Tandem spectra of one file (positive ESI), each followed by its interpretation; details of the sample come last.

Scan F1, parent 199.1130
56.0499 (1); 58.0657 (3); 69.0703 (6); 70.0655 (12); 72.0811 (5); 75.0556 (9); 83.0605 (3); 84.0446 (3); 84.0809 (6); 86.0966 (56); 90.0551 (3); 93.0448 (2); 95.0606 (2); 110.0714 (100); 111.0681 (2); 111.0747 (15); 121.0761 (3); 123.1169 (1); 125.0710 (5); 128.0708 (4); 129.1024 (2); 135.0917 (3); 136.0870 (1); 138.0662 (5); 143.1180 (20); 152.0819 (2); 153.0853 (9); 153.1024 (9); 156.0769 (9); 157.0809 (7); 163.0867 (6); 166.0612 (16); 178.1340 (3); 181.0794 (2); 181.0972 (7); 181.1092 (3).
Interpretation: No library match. Formula: undetermined. Eluted at 69 s.

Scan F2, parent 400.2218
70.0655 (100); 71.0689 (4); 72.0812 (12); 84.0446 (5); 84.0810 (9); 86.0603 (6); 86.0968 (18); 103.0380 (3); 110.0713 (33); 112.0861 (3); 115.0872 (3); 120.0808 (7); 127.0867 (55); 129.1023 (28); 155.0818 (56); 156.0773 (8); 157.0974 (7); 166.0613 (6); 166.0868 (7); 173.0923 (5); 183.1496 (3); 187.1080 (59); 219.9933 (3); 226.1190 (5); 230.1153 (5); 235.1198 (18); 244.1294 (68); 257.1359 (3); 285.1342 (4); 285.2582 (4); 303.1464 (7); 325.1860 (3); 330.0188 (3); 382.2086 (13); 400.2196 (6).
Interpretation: Ion C17H30N5O6+, likely [M+H]+ of C17H29N5O6; structure open. Eluted at 102 s.
Candidates for C17H29N5O6 [M+H]+, with the chance of each: CC(NC(=O)C1CCCN1C(=O)CNC(=O)C(NC(=O)CN)C(C)C)C(=O)O (in silico) (15%) | other (85%)
Peak formulas, by exact mass: 400.2196 C17H30N5O6+ precursor | 382.2086 C17H28N5O5+ (loss of H2O) | 303.1464 C15H19N4O3+ (loss of C2H11NO3) | 244.1294 C10H18N3O4+ (loss of C7H12N2O2) | 235.1198 C11H15N4O2+ (loss of C6H15NO4) | 226.1190 C10H16N3O3+ (loss of C7H14N2O3) | 187.1080 C8H15N2O3+ | 173.0923 C7H13N2O3+ | 166.0868 C9H12NO2+ | 166.0613 C7H8N3O2+ | 157.0974 C7H13N2O2+ | 156.0773 C6H10N3O2+ | 155.0818 C7H11N2O2+ | 129.1023 C6H13N2O+ | 127.0867 C6H11N2O+ | 120.0808 C8H10N+ | 110.0713 C5H8N3+ | 86.0968 C5H12N+ | 86.0603 C4H8NO+ | 84.0810 C5H10N+ | 84.0446 C4H6NO+ | 72.0812 C4H10N+ | 70.0655 C4H8N+

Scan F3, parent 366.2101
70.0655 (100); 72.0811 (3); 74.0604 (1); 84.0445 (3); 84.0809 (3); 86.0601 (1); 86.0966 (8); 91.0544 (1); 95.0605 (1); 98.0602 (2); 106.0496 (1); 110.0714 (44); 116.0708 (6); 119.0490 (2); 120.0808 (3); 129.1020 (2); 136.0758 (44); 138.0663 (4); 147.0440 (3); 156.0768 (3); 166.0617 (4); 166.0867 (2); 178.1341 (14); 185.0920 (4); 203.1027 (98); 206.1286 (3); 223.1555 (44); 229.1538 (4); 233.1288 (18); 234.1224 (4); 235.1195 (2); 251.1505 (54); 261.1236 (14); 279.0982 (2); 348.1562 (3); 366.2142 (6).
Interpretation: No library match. Formula: undetermined. Low-mass fragments fit 136.0758 C8H10NO+, 116.0708 C5H10NO2+, 110.0714 C5H8N3+, 86.0966 C5H12N+, 70.0655 C4H8N+. Eluted at 96 s.

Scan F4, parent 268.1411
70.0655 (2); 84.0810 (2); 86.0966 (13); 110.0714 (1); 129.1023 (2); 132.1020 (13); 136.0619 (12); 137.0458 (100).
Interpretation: Ion C11H18N5O3+, likely [M+H]+ of C11H17N5O3; structure open. Eluted at 88 s.
Peak formulas, by exact mass: 137.0458 C5H5N4O+ (loss of C6H13NO2) | 136.0619 C5H6N5+ (loss of C6H12O3) | 132.1020 C6H14NO2+ (loss of C5H4N4O) | 86.0966 C5H12N+ (loss of C6H6N4O3)

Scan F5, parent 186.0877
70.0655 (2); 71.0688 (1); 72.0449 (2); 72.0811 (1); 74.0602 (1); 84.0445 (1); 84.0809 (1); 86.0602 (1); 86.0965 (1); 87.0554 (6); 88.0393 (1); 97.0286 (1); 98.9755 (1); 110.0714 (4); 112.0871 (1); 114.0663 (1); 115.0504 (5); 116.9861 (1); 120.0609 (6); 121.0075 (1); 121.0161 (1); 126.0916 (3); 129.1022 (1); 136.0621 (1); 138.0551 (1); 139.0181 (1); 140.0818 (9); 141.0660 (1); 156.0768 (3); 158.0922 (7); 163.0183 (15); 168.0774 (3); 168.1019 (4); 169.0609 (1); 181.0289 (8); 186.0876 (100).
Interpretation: Composition C7H12N3O3+; not identified further. Eluted at 79 s.
Peak formulas, by exact mass: 186.0876 C7H12N3O3+ precursor | 169.0609 C7H9N2O3+ (loss of NH3) | 168.0774 C7H10N3O2+ (loss of H2O) | 158.0922 C6H12N3O2+ (loss of CO) | 156.0768 C6H10N3O2+ (loss of CH2O) | 141.0660 C6H9N2O2+ (loss of CH3NO) | 140.0818 C6H10N3O+ (loss of CH2O2) | 115.0504 C4H7N2O2+ (loss of C3H5NO) | 114.0663 C4H8N3O+ (loss of C3H4O2) | 112.0871 C5H10N3+ (loss of C2H2O3) | 110.0714 C5H8N3+ (loss of C2H4O3) | 97.0286 C5H5O2+ (loss of C2H7N3O) | 88.0393 C3H6NO2+ (loss of C4H6N2O) | 87.0554 C3H7N2O+ (loss of C4H5NO2) | 86.0965 C5H12N+ (loss of C2N2O3) | 86.0602 C4H8NO+ (loss of C3H4N2O2) | 84.0809 C5H10N+ (loss of C2H2N2O3) | 84.0445 C4H6NO+ (loss of C3H6N2O2) | 74.0602 C3H8NO+ (loss of C4H4N2O2) | 72.0811 C4H10N+ (loss of C3H2N2O3) | 72.0449 C3H6NO+ (loss of C4H6N2O2) | 70.0655 C4H8N+ (loss of C3H4N2O3)

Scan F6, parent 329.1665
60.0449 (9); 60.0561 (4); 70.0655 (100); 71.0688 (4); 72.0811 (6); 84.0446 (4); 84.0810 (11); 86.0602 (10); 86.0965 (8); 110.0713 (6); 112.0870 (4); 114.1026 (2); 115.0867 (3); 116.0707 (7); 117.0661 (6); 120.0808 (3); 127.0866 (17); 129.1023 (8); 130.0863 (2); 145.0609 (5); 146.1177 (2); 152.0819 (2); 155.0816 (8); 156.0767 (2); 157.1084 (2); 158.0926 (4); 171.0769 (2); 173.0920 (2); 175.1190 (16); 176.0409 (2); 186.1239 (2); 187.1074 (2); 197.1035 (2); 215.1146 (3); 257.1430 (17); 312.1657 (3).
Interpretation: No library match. Candidate ion formulas, none certain: C19H22FN2O2+ 0.19. Low-mass fragments fit 145.0609 C5H9N2O3+, 129.1023 C6H13N2O+, 127.0866 C6H11N2O+, 117.0661 C4H9N2O2+, 116.0707 C5H10NO2+, 110.0713 C5H8N3+, 86.0965 C5H12N+, 86.0602 C4H8NO+, 84.0810 C5H10N+, 72.0811 C4H10N+, 70.0655 C4H8N+, 60.0449 C2H6NO+. Eluted at 67 s.

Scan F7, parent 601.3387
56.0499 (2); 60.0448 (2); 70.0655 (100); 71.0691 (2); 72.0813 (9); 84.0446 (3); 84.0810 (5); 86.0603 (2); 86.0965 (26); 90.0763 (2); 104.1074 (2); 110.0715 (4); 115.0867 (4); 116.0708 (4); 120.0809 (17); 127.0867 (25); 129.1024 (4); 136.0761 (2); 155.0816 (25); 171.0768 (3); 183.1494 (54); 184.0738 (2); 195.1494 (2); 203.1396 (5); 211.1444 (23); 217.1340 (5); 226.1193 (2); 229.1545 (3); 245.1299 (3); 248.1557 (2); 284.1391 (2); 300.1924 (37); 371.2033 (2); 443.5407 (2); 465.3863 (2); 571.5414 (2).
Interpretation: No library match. Formula: undetermined. Low-mass fragments fit 155.0816 C7H11N2O2+, 127.0867 C6H11N2O+, 120.0809 C8H10N+, 86.0965 C5H12N+, 72.0813 C4H10N+, 70.0655 C4H8N+. Eluted at 361 s.

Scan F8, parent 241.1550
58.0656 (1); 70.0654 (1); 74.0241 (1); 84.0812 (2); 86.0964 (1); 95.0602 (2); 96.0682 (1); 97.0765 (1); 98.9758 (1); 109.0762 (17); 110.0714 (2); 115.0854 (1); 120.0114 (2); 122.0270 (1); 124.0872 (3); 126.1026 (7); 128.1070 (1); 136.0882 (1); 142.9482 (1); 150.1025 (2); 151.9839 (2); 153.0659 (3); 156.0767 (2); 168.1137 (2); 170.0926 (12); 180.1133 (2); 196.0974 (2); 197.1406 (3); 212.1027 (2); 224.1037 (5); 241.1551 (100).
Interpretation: Best ion formula, uncertain: C12H21N2O3+. This spectrum alone may not be enough to confirm it. Eluted at 83 s.

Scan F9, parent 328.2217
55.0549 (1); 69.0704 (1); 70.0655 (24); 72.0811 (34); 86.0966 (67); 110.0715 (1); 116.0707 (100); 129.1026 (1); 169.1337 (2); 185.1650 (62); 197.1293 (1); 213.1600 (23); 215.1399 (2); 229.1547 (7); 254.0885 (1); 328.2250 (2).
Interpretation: [M+H]+ of C16H29N3O4; a weak lead is Leu-Val-Pro, CC(C)CC(N)C(=O)NC(C(=O)N1CCCC1C(=O)O)C(C)C or something close to it. Eluted at 158 s.
Candidates for C16H29N3O4 [M+H]+, with the chance of each: Ile-Val-Pro, CCC(C)C(N)C(=O)NC(C(=O)N1CCCC1C(=O)O)C(C)C (10%) | Val-Ile-Pro, CCC(C)C(NC(=O)C(N)C(C)C)C(=O)N1CCCC1C(=O)O (8%) | Leu-Val-Pro, CC(C)CC(N)C(=O)NC(C(=O)N1CCCC1C(=O)O)C(C)C (6%) | Val-Leu-Pro, CC(C)CC(NC(=O)C(N)C(C)C)C(=O)N1CCCC1C(=O)O (4%) | other (72%)
Peak formulas, by exact mass: 328.2250 C16H30N3O4+ precursor | 229.1547 C11H21N2O3+ (loss of C5H9NO) | 213.1600 C11H21N2O2+ (loss of C5H9NO2) | 185.1650 C10H21N2O+ (loss of C6H9NO3) | 116.0707 C5H10NO2+ | 86.0966 C5H12N+ | 72.0811 C4H10N+ | 70.0655 C4H8N+

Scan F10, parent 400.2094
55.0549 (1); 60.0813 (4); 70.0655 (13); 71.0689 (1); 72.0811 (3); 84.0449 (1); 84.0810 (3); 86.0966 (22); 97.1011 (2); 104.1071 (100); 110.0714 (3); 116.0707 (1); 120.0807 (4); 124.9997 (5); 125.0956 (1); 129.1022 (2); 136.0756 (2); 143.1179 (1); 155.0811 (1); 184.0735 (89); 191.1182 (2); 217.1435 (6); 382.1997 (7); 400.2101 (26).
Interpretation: A weak lead: LPC 8:0;O, C16H34NO8P, [M+H]+. Eluted at 283 s.
Peak formulas, by exact mass: 400.2101 C16H35NO8P+ precursor | 382.1997 C16H33NO7P+ (loss of H2O) | 217.1435 C11H21O4+ (loss of C5H14NO4P) | 184.0735 C5H15NO4P+ | 124.9997 C2H6O4P+ | 120.0807 C8H10N+ | 104.1071 C5H14NO+ | 86.0966 C5H12N+ | 70.0655 C4H8N+ | 60.0813 C3H10N+

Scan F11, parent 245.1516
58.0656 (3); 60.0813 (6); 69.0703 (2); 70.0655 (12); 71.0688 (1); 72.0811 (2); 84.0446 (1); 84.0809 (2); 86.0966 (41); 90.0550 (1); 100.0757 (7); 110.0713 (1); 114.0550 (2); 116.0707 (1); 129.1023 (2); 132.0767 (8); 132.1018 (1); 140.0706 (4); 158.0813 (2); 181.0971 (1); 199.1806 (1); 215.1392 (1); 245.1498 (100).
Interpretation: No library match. Formula: undetermined. Low-mass fragments fit 158.0813 C7H12NO3+, 140.0706 C7H10NO2+, 114.0550 C5H8NO2+, 100.0757 C5H10NO+, 86.0966 C5H12N+, 70.0655 C4H8N+, 60.0813 C3H10N+, 58.0656 C3H8N+. Eluted at 67 s.

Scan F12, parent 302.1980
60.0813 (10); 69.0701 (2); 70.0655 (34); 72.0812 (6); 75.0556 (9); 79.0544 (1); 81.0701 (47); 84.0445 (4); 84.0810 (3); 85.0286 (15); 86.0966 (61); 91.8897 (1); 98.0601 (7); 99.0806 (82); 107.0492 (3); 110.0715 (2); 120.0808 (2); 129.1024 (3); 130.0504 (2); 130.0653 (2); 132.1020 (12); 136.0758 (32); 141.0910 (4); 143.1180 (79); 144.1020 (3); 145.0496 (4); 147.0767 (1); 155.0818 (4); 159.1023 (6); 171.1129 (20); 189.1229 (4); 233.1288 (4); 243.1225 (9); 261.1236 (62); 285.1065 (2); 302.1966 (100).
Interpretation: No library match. Formula: undetermined. Low-mass fragments fit 159.1023 C8H15O3+, 143.1180 C7H15N2O+, 132.1020 C6H14NO2+, 99.0806 C6H11O+, 98.0601 C5H8NO+, 86.0966 C5H12N+, 85.0286 C4H5O2+, 84.0445 C4H6NO+, 81.0701 C6H9+, 75.0556 C2H7N2O+, 72.0812 C4H10N+, 70.0655 C4H8N+, 60.0813 C3H10N+. Eluted at 254 s.

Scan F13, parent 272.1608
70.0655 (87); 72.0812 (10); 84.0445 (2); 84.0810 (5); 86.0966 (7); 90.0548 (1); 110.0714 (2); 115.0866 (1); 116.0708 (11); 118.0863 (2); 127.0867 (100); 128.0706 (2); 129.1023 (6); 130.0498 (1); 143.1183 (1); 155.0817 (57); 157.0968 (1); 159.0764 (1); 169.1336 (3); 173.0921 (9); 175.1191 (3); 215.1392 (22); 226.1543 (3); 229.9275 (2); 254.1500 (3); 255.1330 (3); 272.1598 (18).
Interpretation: [M+H]+ of C12H21N3O4; a weak lead is Gly-Pro-Val, CC(C)C(NC(=O)C1CCCN1C(=O)CN)C(=O)O or something close to it. Eluted at 92 s.
Candidates for C12H21N3O4 [M+H]+, with the chance of each: Gly-Pro-Val, CC(C)C(NC(=O)C1CCCN1C(=O)CN)C(=O)O (68%) | other (32%)
Peak formulas, by exact mass: 272.1598 C12H22N3O4+ precursor | 215.1392 C10H19N2O3+ (loss of C2H3NO) | 173.0921 C7H13N2O3+ (loss of C5H9NO) | 155.0817 C7H11N2O2+ (loss of C5H11NO2) | 129.1023 C6H13N2O+ (loss of C6H9NO3) | 127.0867 C6H11N2O+ (loss of C6H11NO3) | 116.0708 C5H10NO2+ (loss of C7H12N2O2) | 86.0966 C5H12N+ (loss of C7H10N2O4) | 84.0810 C5H10N+ (loss of C7H12N2O4) | 72.0812 C4H10N+ | 70.0655 C4H8N+

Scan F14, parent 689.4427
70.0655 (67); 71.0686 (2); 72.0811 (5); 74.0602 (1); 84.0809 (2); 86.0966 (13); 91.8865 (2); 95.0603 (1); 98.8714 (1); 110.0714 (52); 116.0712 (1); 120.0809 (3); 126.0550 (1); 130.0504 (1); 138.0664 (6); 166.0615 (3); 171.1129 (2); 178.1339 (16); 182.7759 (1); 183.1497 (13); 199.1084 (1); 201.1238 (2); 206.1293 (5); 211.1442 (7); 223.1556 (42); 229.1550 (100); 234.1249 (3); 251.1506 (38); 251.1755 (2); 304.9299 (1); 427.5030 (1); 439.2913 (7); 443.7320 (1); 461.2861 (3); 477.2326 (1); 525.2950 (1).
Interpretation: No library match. Formula: undetermined. Low-mass fragments fit 138.0664 C6H8N3O+, 110.0714 C5H8N3+, 86.0966 C5H12N+, 70.0655 C4H8N+. Eluted at 355 s.

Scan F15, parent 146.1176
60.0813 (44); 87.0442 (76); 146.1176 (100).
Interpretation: Composition C7H16NO2+; not identified further. Eluted at 66 s.
Candidates for C7H16NO2 [M]+, with the chance of each: Deoxycarnitine, C[N+](C)(C)CCCC(=O)O (41%) | Acetylcholine, CC(=O)OCC[N+](C)(C)C (32%) | other (27%)
Peak formulas, by exact mass: 146.1176 C7H16NO2+ precursor | 87.0442 C4H7O2+ (loss of C3H9N) | 60.0813 C3H10N+ (loss of C4H6O2)

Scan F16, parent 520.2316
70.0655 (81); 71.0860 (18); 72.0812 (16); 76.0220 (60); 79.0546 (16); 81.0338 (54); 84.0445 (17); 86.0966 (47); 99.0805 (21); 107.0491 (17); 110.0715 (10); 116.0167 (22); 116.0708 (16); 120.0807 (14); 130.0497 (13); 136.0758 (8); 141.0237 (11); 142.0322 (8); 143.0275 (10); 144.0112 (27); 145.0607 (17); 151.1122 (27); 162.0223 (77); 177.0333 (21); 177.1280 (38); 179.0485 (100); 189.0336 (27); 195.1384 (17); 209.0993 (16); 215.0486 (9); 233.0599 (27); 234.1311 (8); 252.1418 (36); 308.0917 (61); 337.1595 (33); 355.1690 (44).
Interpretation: Best ion formula, uncertain: C22H38N3O9S+. Eluted at 376 s.
Candidates for C22H37N3O9S [M+H]+, with the chance of each: CCCCCC(O)C(O)C=CC(CC=O)SCC(NC(=O)CCC(N)C(=O)O)C(=O)NCC(=O)O (in silico) (8%) | CCCCCC(O)C=CC(O)C(CC=O)SCC(NC(=O)CCC(N)C(=O)O)C(=O)NCC(=O)O (in silico) (3%) | other (89%)
Peak formulas, by exact mass: 355.1690 C17H27N2O4S+ (loss of C5H11NO5) | 308.0917 C10H18N3O6S+ | 252.1418 C14H22NOS+ | 234.1311 C14H20NS+ | 209.0993 C12H17OS+ | 195.1384 C12H19O2+ | 177.1280 C12H17O+ | 162.0223 C5H8NO3S+ | 151.1122 C10H15O+ | 145.0607 C5H9N2O3+ | 144.0112 C5H6NO2S+ | 143.0275 C5H7N2OS+ | 142.0322 C6H8NOS+ | 141.0237 C6H7NOS+• | 136.0758 C8H10NO+ | 130.0497 C5H8NO3+ | 120.0807 C8H10N+ | 116.0708 C5H10NO2+ | 116.0167 C4H6NOS+ | 110.0715 C5H8N3+ | 107.0491 C7H7O+ | 99.0805 C6H11O+ | 86.0966 C5H12N+ | 84.0445 C4H6NO+ | 81.0338 C5H5O+ | 79.0546 C6H7+ | 76.0220 C2H6NS+ | 72.0812 C4H10N+ | 71.0860 C5H11+ | 70.0655 C4H8N+

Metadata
Organism or sample type: Bacteroides thetaiotaomicron
Acquired on: Q Exactive
Study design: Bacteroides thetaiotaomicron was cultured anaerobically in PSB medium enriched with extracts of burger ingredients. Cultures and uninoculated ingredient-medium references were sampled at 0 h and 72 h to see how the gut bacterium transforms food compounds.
Medium: PSB
Treatment: Beef extract
Time: 0 h
Strain: VPI-5482
Method: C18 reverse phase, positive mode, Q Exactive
Extract: C18 SPE, methanol-water (1:1)
Project: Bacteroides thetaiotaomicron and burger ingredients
